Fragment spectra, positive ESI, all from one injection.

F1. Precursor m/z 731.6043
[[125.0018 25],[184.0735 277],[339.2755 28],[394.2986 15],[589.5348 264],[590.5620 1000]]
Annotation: Formula candidates: C41H84N2O6P+ (score 0.43, explains 100%). Eluted at 7.4 min.

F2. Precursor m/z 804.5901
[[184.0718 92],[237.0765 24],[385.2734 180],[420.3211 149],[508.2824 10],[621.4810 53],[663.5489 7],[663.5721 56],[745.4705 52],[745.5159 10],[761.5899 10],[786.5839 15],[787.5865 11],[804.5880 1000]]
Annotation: Ion formula C47H83NO7P+; adduct and structure open. Eluted at 7.7 min.

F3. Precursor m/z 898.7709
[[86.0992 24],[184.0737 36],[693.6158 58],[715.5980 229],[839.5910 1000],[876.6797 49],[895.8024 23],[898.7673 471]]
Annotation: Ion formula probably C57H102NO6+. The selected precursor is its M+2 isotope peak. Eluted at 7.9 min.

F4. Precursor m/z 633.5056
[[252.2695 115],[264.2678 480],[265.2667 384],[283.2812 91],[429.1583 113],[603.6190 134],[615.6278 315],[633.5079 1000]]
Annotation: Ion formula C37H70NaO6+; adduct and structure open. Another ion of the same compound would help confirm this. Eluted at 8.4 min.

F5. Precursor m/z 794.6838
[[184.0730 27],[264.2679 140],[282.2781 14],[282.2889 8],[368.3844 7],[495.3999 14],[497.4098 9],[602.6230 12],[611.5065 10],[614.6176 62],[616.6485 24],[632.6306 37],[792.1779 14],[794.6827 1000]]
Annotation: C48H92NO7+; most likely C48H93NO8 as [M+H-H2O]+. No structure assigned. Class: Sphingolipids. This scan alone may not settle the call. Eluted at 8.4 min.
Fragment ions: m/z 184.0730 C9H12O4+•; m/z 264.2679 C18H34N+; m/z 282.2781 C18H36NO+; m/z 602.6230 C41H80NO+ loss of C7H12O6; m/z 794.6827 C48H92NO7+ precursor

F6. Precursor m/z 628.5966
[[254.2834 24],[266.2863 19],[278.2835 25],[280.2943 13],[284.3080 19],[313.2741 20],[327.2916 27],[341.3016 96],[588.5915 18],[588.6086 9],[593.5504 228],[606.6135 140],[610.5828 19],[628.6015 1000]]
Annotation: Ion formula probably C40H79NNaO2+. Another ion of the same compound would help confirm this. Eluted at 8.6 min.

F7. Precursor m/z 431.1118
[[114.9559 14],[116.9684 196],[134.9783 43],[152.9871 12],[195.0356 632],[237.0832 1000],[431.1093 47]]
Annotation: Formula candidates: C21H18F3N4OS+ (score 0.24, explains 96%). Eluted at 8.8 min.

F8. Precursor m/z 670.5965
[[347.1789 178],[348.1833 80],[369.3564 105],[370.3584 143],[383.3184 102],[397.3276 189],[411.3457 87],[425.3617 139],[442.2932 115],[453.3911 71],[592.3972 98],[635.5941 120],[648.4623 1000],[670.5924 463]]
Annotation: Ion formula probably C40H80NO6+. Eluted at 8.9 min.

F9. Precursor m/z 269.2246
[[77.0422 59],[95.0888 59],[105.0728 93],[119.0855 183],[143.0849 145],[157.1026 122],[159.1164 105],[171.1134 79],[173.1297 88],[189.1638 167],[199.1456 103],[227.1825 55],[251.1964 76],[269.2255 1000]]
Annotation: Ion formula C20H29+; adduct and structure open. This scan alone may not settle the call. Eluted at 9.1 min.

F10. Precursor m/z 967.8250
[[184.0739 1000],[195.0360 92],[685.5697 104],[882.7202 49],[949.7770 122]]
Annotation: Tentatively CCCCCCCCC=CCCCCCC(=O)OC(C=CCCCCCCCCCCCC)C(COP(=O)([O-])OCC[N+](C)(C)C)NC(=O)CCCCCCCCCCCCCCCCCC or a related isomer (C57H111N2O7P, [M+H]+). Eluted at 9.1 min.
Fragment ions: m/z 184.0739 C5H15NO4P+

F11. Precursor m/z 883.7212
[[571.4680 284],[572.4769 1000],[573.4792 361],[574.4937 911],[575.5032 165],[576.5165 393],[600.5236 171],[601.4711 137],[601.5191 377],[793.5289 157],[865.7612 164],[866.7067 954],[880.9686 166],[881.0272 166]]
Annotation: Ion formula probably C55H96NO7+. The selected precursor is its M+1 isotope peak. Eluted at 9.4 min.

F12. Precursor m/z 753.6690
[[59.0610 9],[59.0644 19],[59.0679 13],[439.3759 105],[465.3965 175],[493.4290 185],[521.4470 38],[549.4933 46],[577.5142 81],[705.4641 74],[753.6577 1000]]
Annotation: Ion formula probably C45H89N2O6+. Another ion of the same compound would help confirm this. Eluted at 9.5 min.

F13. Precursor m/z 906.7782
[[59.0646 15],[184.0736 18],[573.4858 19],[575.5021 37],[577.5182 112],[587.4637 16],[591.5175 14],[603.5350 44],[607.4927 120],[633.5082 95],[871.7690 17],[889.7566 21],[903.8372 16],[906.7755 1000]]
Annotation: Ion formula probably C55H104NO8+. Eluted at 9.5 min.
Fragment ions: m/z 184.0736 C9H12O4+•; m/z 573.4858 C37H65O4+; m/z 575.5021 C37H67O4+; m/z 577.5182 C37H69O4+; m/z 591.5175 C34H71O7+; m/z 603.5350 C39H71O4+; m/z 607.4927 C37H67O6+; m/z 633.5082 C39H69O6+; m/z 906.7755 C55H104NO8+ precursor

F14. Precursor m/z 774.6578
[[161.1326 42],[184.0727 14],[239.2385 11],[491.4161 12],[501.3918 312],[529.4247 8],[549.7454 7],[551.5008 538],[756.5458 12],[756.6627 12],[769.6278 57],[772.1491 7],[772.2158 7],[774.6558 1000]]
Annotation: Ion formula probably C46H89NNaO6+. Another ion of the same compound would help confirm this. Eluted at 9.6 min.
Fragment ions: m/z 161.1326 C12H17+; m/z 501.3918 C30H54NaO4+; m/z 551.5008 C33H68NaO4+; m/z 774.6558 C46H89NNaO6+ precursor

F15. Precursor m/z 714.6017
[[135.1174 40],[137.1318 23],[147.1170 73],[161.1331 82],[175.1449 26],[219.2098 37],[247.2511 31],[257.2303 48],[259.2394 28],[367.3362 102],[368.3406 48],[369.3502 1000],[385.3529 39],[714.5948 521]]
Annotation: Fragments with one fitting formula: 161.1331 C12H17+, 147.1170 C11H15+. Eluted at 10.0 min.

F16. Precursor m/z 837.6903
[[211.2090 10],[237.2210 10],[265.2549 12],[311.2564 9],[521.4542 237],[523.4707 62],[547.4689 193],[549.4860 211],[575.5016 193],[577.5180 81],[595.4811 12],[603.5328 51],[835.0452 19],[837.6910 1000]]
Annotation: Ion formula probably C52H94NaO6+. Eluted at 10.1 min.
Fragment ions: m/z 237.2210 C16H29O+; m/z 547.4689 C33H64NaO4+; m/z 837.6910 C52H94NaO6+ precursor

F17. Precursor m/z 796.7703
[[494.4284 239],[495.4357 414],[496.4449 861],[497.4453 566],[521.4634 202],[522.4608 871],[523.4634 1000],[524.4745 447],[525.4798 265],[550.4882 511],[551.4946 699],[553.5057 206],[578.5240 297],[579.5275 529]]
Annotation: Ion formula probably C50H102NO5+. This scan alone may not settle the call. Eluted at 10.1 min.

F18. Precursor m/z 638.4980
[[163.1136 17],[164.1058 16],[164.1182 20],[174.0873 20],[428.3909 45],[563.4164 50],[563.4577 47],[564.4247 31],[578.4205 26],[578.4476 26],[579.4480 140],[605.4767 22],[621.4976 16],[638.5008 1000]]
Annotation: Fragments with one fitting formula: 174.0873 C6H12N3O3+, 164.1182 C9H14N3+. Eluted at 10.3 min.

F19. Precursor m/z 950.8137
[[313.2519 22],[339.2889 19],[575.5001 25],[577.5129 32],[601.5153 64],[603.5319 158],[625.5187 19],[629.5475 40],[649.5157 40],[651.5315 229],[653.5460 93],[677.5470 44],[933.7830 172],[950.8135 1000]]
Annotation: Ion formula C61H108NO6+; adduct and structure open. This scan alone may not settle the call. Eluted at 10.4 min.

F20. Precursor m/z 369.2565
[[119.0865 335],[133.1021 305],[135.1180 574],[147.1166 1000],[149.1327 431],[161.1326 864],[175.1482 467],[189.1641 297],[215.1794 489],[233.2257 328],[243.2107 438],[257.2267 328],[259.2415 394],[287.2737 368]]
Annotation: Fragments with one fitting formula: 161.1326 C12H17+, 149.1327 C11H17+, 147.1166 C11H15+, 133.1021 C10H13+, 119.0865 C9H11+. Eluted at 10.7 min.

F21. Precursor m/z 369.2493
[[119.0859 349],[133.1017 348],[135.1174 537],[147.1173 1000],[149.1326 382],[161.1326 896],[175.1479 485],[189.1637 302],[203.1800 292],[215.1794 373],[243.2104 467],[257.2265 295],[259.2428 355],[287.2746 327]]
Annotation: Fragments with one fitting formula: 161.1326 C12H17+, 149.1326 C11H17+, 147.1173 C11H15+, 135.1174 C10H15+, 133.1017 C10H13+, 119.0859 C9H11+. Eluted at 10.9 min.

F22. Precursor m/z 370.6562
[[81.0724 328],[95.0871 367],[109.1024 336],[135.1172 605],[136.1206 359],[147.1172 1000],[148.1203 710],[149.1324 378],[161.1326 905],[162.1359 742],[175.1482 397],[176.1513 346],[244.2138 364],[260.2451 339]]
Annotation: Fragments with one fitting formula: 161.1326 C12H17+, 149.1324 C11H17+, 147.1172 C11H15+, 135.1172 C10H15+. Eluted at 10.9 min.

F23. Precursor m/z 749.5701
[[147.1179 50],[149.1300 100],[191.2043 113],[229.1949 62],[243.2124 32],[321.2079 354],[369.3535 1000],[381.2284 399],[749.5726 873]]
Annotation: Formula candidates: C48H77O6+ (score 0.54, explains 82%). If right, neutral C48H76O6, [M+H]+. Assuming C48H77O6+: fragment formulas: 381.2284 C21H33O6+, 369.3535 C27H45+, 321.2079 C19H29O4+, 229.1949 C17H25+, 147.1179 C11H15+. Eluted at 10.9 min.

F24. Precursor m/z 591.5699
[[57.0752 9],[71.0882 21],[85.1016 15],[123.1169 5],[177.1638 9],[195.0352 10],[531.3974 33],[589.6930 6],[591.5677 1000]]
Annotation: Fragments with one fitting formula: 123.1169 C9H15+, 85.1016 C6H13+. Eluted at 11.2 min.

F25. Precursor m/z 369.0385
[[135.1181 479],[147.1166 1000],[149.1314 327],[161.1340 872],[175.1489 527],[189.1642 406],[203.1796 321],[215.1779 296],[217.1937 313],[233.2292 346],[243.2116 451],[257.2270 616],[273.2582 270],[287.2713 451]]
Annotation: Fragments with one fitting formula: 147.1166 C11H15+. Eluted at 11.2 min.

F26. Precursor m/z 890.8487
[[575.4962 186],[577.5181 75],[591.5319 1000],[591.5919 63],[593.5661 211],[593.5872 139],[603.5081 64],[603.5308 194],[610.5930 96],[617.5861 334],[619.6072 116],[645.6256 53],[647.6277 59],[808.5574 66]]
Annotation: Ion formula C57H112NO5+; adduct and structure open. This scan alone may not settle the call. Eluted at 11.3 min.

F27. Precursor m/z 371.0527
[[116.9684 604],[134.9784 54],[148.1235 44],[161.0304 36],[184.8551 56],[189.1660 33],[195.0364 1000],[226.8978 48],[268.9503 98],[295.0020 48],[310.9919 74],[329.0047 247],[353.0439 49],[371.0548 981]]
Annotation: Likely metal adduct ion. Eluted at 11.3 min.

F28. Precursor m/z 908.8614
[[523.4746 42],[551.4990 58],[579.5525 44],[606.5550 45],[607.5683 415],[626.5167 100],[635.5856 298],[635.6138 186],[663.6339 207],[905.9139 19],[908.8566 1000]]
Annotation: Ion formula C57H114NO6+; adduct and structure open. Class: Glycerolipids. This scan alone may not settle the call. Eluted at 11.3 min.
Fragment ions: m/z 523.4746 C33H63O4+; m/z 607.5683 C39H75O4+; m/z 908.8566 C57H114NO6+ precursor

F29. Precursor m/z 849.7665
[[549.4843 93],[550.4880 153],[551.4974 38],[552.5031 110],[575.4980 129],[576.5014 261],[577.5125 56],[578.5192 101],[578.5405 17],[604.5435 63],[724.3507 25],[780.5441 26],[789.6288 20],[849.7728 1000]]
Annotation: Ion formula probably C53H102NO6+. The selected precursor is its M+1 isotope peak. Eluted at 12.4 min.

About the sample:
Study organism: Homo sapiens/Rattus norvegicus
Method: QTOF positive mode
Data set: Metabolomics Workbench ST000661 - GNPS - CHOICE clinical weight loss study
